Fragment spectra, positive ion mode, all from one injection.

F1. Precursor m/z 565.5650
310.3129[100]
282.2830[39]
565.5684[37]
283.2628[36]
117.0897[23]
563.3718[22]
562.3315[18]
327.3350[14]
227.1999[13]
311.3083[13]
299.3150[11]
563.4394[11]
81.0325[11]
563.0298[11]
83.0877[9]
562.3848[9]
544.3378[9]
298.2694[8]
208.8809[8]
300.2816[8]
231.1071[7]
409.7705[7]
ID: Tentative composition C36H73N2O2+. A better scan would help confirm this. RT = 8.8 min

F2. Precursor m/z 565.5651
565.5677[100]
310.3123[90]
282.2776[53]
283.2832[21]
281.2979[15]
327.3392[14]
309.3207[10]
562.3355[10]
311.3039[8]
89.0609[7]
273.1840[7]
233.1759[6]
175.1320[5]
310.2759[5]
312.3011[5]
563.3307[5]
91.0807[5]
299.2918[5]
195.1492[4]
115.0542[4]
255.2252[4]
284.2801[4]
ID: The ion is C36H73N2O2+. A better scan would help confirm this. RT = 8.8 min

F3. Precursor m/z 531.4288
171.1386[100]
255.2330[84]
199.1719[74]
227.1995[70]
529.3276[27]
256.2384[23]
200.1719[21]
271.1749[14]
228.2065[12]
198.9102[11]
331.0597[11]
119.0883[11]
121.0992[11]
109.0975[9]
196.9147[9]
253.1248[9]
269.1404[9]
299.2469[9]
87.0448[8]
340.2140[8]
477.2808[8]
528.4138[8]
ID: Tentative composition C30H59O7+. A better scan would help confirm this. RT = 8.7 min.
Ranked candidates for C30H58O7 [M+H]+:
CCCCCCCCC(=O)OCC(C)OCC(C)OCC(C)OCC(C)OC(=O)CCCCCCCC (0.15)
CC(C)CCCCCC(=O)OCC(C)OCC(C)OCC(C)OCC(C)OC(=O)CCCCCC(C)C (0.13)
not listed (0.72)
Peaks:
87.0448: C4H7O2+
171.1386: C10H19O2+
227.1995: C14H27O2+
255.2330: C16H31O2+

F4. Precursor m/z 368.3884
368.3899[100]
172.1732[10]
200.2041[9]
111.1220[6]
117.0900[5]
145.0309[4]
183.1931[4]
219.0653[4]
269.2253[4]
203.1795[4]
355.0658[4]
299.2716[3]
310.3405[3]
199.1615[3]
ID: Tentative composition C24H50NO+. A better scan would help confirm this. RT = 8.8 min

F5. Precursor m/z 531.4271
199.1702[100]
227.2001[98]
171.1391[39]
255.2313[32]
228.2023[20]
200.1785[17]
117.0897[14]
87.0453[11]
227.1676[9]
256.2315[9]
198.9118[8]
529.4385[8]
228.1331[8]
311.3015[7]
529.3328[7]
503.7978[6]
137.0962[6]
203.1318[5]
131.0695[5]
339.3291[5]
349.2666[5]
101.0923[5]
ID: The ion is C30H59O7+. A better scan would help confirm this. RT = 8.7 min

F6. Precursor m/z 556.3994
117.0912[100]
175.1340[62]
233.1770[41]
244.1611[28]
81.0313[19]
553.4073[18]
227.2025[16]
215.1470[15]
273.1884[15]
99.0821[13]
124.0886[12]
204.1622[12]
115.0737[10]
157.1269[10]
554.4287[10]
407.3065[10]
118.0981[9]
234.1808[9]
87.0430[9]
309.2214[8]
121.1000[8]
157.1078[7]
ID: Tentative composition C34H54NO5+. A better scan would help confirm this. RT = 8.8 min

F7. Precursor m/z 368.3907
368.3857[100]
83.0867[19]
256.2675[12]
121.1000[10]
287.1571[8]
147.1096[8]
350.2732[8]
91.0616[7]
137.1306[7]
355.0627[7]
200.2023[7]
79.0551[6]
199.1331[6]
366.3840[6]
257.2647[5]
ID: Tentative composition C24H50NO+. A better scan would help confirm this. RT = 8.9 min

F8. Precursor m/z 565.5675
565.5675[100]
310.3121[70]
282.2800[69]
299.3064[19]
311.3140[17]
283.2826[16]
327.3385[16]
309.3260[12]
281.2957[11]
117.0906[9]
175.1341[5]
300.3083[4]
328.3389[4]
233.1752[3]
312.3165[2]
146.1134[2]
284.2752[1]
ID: The ion is C36H73N2O2+. A better scan would help confirm this. RT = 8.9 min.
Peaks:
117.0906: C6H13O2+
281.2957: C18H37N2+
282.2800: C18H36NO+
299.3064: C18H39N2O+
309.3260: C20H41N2+
565.5675: C36H73N2O2+ (precursor)

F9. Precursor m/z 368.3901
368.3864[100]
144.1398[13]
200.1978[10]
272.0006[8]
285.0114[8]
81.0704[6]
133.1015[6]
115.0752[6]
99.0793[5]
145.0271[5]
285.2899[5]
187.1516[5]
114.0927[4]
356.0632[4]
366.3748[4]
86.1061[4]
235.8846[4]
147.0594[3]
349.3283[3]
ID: Tentative composition C24H50NO+. A better scan would help confirm this. RT = 8.9 min

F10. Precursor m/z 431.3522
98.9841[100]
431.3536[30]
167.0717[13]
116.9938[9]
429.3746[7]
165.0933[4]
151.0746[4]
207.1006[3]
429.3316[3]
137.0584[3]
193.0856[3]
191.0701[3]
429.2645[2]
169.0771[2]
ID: Tentative composition C28H47O3+. A better scan would help confirm this. Much of the strong signal is not assigned to this ion. RT = 9.1 min

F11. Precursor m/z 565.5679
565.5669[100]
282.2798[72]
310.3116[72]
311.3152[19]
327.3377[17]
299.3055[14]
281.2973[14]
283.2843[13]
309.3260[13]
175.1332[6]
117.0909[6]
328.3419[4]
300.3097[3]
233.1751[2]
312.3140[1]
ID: [M+H]+ of C36H72N2O2; probably N-[2-(hexadecanoylamino)ethyl]octadecanamide, CCCCCCCCCCCCCCCCCC(=O)NCCNC(=O)CCCCCCCCCCCCCCC or a near isomer. RT = 9.0 min.
Ranked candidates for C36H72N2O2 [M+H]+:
N-[2-(hexadecanoylamino)ethyl]octadecanamide, CCCCCCCCCCCCCCCCCC(=O)NCCNC(=O)CCCCCCCCCCCCCCC (0.73)
not listed (0.27)
Peaks:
117.0909: C6H13O2+
282.2798: C18H36NO+
299.3055: C18H39N2O+
309.3260: C20H41N2+
310.3116: C20H40NO+
327.3377: C20H43N2O+
565.5669: C36H73N2O2+ (precursor)

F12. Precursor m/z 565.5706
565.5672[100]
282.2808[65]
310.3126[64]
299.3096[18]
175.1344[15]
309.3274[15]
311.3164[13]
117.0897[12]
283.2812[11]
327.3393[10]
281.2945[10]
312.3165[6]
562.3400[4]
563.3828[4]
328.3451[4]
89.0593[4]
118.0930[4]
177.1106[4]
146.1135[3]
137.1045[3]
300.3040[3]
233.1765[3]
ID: Tentative composition C36H73N2O2+. A better scan would help confirm this. RT = 8.9 min

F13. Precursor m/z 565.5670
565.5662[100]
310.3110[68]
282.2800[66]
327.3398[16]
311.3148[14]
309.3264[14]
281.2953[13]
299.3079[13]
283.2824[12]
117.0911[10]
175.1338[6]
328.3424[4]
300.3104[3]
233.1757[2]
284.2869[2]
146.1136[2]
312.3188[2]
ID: [M+H]+ of C36H72N2O2; probably N-[2-(hexadecanoylamino)ethyl]octadecanamide, CCCCCCCCCCCCCCCCCC(=O)NCCNC(=O)CCCCCCCCCCCCCCC or a near isomer. RT = 9.0 min.
Ranked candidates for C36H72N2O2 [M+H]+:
N-[2-(hexadecanoylamino)ethyl]octadecanamide, CCCCCCCCCCCCCCCCCC(=O)NCCNC(=O)CCCCCCCCCCCCCCC (0.73)
not listed (0.27)
Peaks:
117.0911: C6H13O2+
281.2953: C18H37N2+
282.2800: C18H36NO+
309.3264: C20H41N2+
310.3110: C20H40NO+
565.5662: C36H73N2O2+ (precursor)

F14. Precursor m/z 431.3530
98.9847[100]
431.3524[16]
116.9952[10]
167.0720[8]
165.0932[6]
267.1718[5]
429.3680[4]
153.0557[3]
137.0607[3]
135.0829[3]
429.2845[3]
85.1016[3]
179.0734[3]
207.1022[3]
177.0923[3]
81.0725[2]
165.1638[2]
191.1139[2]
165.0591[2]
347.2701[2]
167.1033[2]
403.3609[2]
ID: Tentative composition C28H47O3+. A better scan would help confirm this. Much of the strong signal is not assigned to this ion. RT = 9.1 min

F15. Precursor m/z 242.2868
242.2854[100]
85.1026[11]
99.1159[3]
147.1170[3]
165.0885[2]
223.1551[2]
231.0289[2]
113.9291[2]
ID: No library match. No formula scored well. RT = 9.1 min

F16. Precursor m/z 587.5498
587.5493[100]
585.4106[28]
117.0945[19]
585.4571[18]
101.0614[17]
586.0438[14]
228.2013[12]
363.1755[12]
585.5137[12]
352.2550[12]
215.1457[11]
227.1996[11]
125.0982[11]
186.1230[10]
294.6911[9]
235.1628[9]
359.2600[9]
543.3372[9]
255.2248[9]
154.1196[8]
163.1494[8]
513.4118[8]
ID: Tentative composition C36H72N2NaO2+. This ion alone may not settle the call. RT = 9.0 min

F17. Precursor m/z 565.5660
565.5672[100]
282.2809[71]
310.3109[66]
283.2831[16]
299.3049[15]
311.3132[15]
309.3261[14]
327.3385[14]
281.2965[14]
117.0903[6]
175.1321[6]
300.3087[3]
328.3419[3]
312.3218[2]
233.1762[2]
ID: The ion is C36H73N2O2+. A better scan would help confirm this. RT = 9.0 min

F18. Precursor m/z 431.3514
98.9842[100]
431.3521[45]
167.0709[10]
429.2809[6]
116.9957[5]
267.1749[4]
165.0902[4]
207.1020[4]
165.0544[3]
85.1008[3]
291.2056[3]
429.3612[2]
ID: Tentative composition C28H47O3+. A better scan would help confirm this. Much of the strong signal is not assigned to this ion. RT = 9.1 min

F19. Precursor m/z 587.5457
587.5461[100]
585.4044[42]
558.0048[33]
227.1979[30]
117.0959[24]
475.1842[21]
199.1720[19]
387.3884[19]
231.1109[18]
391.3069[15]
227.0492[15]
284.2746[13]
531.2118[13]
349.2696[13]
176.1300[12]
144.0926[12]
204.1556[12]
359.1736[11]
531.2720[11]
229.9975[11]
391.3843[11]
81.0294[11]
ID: Tentative composition C36H72N2NaO2+. This ion alone may not settle the call. RT = 9.0 min

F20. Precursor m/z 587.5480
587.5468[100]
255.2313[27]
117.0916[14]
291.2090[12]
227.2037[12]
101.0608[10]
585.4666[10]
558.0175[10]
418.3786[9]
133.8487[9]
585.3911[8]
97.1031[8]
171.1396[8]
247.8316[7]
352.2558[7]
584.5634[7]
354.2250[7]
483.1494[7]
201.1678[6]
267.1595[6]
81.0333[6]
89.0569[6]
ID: Tentative composition C36H72N2NaO2+. This ion alone may not settle the call. RT = 9.0 min

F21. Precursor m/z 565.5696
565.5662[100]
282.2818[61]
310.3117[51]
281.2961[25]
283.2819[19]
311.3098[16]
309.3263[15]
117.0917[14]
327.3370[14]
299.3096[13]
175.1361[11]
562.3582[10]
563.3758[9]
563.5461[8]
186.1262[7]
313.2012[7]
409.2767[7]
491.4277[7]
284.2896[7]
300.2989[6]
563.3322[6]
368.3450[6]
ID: Tentative composition C36H73N2O2+. A better scan would help confirm this. RT = 8.8 min

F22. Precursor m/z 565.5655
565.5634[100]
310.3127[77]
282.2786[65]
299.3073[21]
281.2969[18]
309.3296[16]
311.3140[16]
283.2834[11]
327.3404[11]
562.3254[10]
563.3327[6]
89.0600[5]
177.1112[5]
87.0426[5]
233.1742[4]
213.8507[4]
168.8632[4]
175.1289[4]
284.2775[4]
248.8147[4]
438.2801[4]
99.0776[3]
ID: The ion is C36H73N2O2+. A better scan would help confirm this. RT = 8.8 min

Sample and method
Species: Homo sapiens
MS platform: maXis
Study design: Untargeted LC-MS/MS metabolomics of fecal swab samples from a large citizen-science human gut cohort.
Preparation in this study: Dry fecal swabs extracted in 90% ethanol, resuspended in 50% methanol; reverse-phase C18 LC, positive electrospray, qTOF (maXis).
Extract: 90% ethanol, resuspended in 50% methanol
Clinical group: unhealthy (not otherwise specified)
Material: feces
Study: AmericanGut3K dataset
Keywords: Fecal
MassIVE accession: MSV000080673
